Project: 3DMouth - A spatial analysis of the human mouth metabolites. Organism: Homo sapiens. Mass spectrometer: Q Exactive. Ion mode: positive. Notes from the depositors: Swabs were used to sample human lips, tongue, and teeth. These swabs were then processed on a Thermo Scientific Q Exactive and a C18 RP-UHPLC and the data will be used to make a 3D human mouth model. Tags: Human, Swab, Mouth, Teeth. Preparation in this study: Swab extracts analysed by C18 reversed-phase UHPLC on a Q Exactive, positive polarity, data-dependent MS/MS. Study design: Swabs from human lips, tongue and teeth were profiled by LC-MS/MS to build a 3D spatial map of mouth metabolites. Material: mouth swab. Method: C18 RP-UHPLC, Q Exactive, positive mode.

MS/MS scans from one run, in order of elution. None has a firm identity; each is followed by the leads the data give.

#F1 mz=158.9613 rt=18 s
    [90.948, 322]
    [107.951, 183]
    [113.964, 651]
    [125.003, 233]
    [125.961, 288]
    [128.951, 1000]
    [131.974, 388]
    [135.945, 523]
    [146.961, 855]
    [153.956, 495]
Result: Reads as inorganic or metal-containing ion. Estimated probability 0.80.

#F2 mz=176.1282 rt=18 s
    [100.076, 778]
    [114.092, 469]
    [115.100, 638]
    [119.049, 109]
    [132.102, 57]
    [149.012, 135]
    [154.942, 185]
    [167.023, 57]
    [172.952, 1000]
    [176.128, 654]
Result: Composition C8H18NO3+; not identified further. Estimated probability 0.99.
Fragment ions: m/z 100.076 C5H10NO+ loss of C3H8O2 | m/z 114.092 C6H12NO+ loss of C2H6O2 | m/z 132.102 C6H14NO2+ loss of C2H4O | m/z 176.128 C8H18NO3+ precursor

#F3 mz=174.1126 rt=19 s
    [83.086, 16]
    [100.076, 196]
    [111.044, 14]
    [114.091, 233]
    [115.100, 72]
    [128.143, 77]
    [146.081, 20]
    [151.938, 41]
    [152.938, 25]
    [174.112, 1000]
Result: C8H16NO3+; most likely C8H15NO3 as [M+H]+. No structure assigned. Estimated probability 0.71.
Fragment ions: m/z 83.086 C6H11+ loss of C2H5NO3 | m/z 100.076 C5H10NO+ loss of C3H6O2 | m/z 111.044 C6H7O2+ loss of C2H9NO | m/z 114.091 C6H12NO+ loss of C2H4O2 | m/z 146.081 C6H12NO3+ loss of C2H4 | m/z 174.112 C8H16NO3+ precursor

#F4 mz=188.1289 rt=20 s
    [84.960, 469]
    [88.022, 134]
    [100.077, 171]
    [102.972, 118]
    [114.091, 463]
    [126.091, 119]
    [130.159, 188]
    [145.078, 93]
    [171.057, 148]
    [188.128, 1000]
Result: Tentative composition C9H18NO3+.

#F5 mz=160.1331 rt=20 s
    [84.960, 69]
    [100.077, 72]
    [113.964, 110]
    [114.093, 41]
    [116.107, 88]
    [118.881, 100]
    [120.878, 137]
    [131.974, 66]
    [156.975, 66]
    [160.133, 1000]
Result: Composition C8H18NO2+; not identified further.

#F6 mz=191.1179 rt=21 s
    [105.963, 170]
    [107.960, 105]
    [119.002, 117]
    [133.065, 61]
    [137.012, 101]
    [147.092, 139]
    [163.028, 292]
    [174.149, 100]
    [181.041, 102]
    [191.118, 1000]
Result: Tentative composition C11H15N2O+.

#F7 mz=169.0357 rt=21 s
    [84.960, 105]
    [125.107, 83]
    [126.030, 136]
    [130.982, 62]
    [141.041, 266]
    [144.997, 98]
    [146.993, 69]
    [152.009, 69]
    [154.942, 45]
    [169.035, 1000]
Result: Tentatively Uric acid, O=c1[nH]c(=O)c2[nH]c(O)nc2[nH]1 (C5H4N4O3, [M+H]+).

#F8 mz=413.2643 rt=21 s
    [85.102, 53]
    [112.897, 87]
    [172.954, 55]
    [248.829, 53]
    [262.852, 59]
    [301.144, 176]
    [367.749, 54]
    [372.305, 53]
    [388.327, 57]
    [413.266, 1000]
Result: Composition C24H38NaO4+; not identified further. This scan alone may not settle the call.

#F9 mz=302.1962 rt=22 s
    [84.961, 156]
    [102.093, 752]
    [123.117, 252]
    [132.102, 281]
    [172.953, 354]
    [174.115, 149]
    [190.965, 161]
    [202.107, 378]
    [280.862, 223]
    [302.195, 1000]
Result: Tentative composition C15H28NO5+. Estimated probability 0.54.
Fragment ions: m/z 102.093 C5H12NO+ | m/z 123.117 C9H15+ loss of C6H13NO5 | m/z 132.102 C6H14NO2+ loss of C9H14O3 | m/z 202.107 C9H16NO4+ loss of C6H12O | m/z 302.195 C15H28NO5+ precursor

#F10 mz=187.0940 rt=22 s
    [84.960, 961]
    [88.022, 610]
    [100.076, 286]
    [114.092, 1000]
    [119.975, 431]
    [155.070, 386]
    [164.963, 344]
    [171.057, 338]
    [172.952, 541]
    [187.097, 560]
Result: Reads as inorganic or metal-containing ion. This scan alone may not settle the call. Estimated probability 0.72.

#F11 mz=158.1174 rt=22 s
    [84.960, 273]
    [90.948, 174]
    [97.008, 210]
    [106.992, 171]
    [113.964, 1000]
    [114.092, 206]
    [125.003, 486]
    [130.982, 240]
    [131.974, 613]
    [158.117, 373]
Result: Composition C8H16NO2+; not identified further. This scan alone may not settle the call. Some main peaks are unassigned, so the spectrum may be mixed.

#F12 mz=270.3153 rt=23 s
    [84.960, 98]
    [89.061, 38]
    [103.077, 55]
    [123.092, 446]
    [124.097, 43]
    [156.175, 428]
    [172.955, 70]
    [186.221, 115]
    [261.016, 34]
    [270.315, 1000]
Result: Tentative composition C18H40N+.

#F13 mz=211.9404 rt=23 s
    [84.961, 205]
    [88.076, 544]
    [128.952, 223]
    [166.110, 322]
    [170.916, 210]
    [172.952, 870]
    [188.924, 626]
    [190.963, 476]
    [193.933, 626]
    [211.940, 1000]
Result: Likely iron adduct ion: FeC3H7NO4Cl+. Estimated probability 0.87.

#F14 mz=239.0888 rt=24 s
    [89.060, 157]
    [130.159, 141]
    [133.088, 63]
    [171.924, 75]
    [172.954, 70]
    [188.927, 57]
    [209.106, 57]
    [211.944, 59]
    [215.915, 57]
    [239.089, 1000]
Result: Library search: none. No confident formula. Low-mass fragments fit 89.060 C4H9O2+. Possible markers: 89.060 (polyethylene glycol unit).

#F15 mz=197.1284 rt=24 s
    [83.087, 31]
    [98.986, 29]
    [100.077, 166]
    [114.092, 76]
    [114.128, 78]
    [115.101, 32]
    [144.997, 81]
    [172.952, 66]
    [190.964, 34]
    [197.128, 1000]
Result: Tentative composition C10H17N2O2+. Estimated probability 0.81.
Fragment ions: m/z 83.087 C6H11+ loss of C4H6N2O2 | m/z 100.077 C5H10NO+ loss of C5H7NO | m/z 114.092 C6H12NO+ loss of C4H5NO | m/z 114.128 C7H16N+ loss of C3HNO2 | m/z 197.128 C10H17N2O2+ precursor

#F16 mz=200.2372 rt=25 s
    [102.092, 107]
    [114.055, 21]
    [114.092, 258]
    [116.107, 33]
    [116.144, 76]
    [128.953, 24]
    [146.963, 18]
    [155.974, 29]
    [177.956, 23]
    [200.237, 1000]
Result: Tentative composition C13H30N+.

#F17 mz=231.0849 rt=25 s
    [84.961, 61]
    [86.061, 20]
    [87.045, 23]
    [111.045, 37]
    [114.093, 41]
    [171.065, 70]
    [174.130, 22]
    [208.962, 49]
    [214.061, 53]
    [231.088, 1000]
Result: Tentative composition C9H12N4NaO2+. This ion alone may not settle the call. Estimated probability 0.89.
Fragment ions: m/z 86.061 C4H8NO+ loss of C5H4N3NaO | m/z 87.045 C4H7O2+ loss of C5H5N4Na | m/z 111.045 C6H7O2+ loss of C3H5N4Na | m/z 114.093 C6H12NO+ loss of C3N3NaO | m/z 171.065 C7H8N4Na+ loss of C2H4O2 | m/z 214.061 C9H9N3NaO2+ loss of NH3 | m/z 231.088 C9H12N4NaO2+ precursor

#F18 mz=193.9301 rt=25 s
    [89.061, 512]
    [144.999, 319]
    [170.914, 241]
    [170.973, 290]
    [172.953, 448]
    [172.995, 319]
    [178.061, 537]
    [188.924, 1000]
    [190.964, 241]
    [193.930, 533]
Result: Likely iron adduct ion: FeC3H5NO3Cl+. Estimated probability 0.96.

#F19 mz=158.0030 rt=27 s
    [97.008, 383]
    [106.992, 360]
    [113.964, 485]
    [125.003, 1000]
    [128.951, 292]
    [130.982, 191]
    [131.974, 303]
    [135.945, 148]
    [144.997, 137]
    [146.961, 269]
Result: Reads as inorganic or metal-containing ion. Estimated probability 0.80.

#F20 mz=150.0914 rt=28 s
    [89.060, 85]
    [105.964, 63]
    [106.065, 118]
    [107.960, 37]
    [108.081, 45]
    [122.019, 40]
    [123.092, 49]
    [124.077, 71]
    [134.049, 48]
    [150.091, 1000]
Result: C9H12NO+; most likely C9H11NO as [M+H]+. No structure assigned.

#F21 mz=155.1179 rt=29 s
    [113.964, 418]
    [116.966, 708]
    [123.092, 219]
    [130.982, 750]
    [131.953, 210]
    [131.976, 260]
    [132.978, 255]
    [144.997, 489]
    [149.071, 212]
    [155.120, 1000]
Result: C8H15N2O+; most likely C8H14N2O as [M+H]+. No structure assigned. Some main peaks are unassigned, so the spectrum may be mixed.

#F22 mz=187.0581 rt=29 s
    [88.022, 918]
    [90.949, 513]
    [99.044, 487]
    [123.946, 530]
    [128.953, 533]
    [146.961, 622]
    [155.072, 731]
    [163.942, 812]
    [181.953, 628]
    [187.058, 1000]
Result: Tentative composition C6H12NaO5+. This scan alone may not settle the call. Some main peaks are unassigned, so the spectrum may be mixed.

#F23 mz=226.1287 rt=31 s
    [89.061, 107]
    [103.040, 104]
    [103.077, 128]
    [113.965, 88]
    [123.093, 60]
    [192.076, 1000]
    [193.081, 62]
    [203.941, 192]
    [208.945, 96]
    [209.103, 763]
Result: Tentative composition C9H16N5O2+. Some main peaks are unassigned, so the spectrum may be mixed.

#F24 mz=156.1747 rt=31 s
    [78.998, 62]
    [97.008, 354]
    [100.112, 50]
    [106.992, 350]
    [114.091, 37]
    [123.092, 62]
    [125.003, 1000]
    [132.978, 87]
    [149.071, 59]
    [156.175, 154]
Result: Composition C10H22N+; not identified further. Some main peaks are unassigned, so the spectrum may be mixed.

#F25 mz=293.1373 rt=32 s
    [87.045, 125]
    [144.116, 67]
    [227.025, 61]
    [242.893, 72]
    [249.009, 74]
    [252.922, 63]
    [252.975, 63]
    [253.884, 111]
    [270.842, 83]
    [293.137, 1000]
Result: Composition C15H18N4NaO+; not identified further. This ion alone may not settle the call.

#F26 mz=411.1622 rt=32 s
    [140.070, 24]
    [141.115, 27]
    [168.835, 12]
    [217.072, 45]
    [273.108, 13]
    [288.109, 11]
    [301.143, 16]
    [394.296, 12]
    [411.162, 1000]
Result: Composition C18H28NaO9+; not identified further. This ion alone may not settle the call.

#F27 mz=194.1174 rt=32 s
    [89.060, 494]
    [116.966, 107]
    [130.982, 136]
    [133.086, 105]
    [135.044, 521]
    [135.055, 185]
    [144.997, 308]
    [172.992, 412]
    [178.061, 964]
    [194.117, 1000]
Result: Tentative composition C11H16NO2+. Some main peaks are unassigned, so the spectrum may be mixed.

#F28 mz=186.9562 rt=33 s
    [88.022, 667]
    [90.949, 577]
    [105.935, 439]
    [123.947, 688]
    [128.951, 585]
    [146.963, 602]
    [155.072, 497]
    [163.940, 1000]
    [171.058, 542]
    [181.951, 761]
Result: Reads as inorganic or metal-containing ion. This scan alone may not settle the call. Estimated probability 0.78.

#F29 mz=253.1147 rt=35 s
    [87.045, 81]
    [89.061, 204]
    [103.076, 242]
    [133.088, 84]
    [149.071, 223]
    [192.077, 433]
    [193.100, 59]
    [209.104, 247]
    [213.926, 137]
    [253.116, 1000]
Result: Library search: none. No confident formula. Low-mass fragments fit 89.061 C4H9O2+, 87.045 C4H7O2+. Possible markers: 89.061 (polyethylene glycol unit).

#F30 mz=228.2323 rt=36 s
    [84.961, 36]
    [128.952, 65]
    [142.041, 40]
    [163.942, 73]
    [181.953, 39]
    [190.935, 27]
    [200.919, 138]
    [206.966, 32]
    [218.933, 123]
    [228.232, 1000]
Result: Reads as inorganic or metal-containing ion. Estimated probability 0.80.

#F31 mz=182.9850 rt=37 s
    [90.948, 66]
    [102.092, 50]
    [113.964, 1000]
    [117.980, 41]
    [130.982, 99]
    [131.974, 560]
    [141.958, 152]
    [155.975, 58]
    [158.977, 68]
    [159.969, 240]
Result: Reads as inorganic or metal-containing ion. Estimated probability 0.80.

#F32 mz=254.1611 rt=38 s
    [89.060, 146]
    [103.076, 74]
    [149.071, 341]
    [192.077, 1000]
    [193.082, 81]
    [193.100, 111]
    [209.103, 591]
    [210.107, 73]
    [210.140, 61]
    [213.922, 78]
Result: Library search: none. No confident formula. Neutral losses: C2H7N to 209.103. Low-mass fragments fit 89.060 C4H9O2+.

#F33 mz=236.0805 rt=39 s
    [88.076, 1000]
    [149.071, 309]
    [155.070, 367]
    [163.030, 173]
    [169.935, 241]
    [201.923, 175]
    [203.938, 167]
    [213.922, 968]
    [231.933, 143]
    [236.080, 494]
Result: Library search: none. No confident formula. Low-mass fragments fit 88.076 C4H10NO+.

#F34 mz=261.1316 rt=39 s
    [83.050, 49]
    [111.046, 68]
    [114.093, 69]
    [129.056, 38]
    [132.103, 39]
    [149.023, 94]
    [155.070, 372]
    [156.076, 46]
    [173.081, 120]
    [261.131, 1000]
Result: Likely magnesium adduct ion: MgC12H19N3O2+. Estimated probability 0.65.
